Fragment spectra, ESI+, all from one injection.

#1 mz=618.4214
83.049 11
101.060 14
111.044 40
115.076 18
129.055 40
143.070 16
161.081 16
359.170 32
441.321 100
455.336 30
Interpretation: Best ion formula, uncertain: C32H60NO10+. Observed at 11.6 min.
Peak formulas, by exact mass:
  83.049: C5H7O+
  101.060: C5H9O2+
  111.044: C6H7O2+
  115.076: C6H11O2+
  129.055: C6H9O3+
  143.070: C7H11O3+
  161.081: C7H13O4+
  359.170: C17H27O8+
  441.321: C25H45O6+
  455.336: C26H47O6+

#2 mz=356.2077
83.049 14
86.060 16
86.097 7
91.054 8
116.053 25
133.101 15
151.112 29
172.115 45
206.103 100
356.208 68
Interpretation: Small ions: 151.112 C10H15O+, 133.101 C10H13+, 91.054 C7H7+, 86.097 C5H12N+, 86.060 C4H8NO+, 83.049 C5H7O+. Observed at 11.3 min.

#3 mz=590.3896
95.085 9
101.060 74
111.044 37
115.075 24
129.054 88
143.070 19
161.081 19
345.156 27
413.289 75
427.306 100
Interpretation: Best ion formula, uncertain: C30H56NO10+. Observed at 11.4 min.
Peak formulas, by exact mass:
  95.085: C7H11+
  101.060: C5H9O2+
  111.044: C6H7O2+
  115.075: C6H11O2+
  129.054: C6H9O3+
  143.070: C7H11O3+
  161.081: C7H13O4+
  413.289: C23H41O6+
  427.306: C24H43O6+

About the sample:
Source given for the study: environmental samples
Acquired on: Q Exactive
This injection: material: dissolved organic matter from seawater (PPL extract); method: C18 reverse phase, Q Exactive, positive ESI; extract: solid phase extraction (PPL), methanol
Dataset: Lab ETNP 2017 and 2018
Accession: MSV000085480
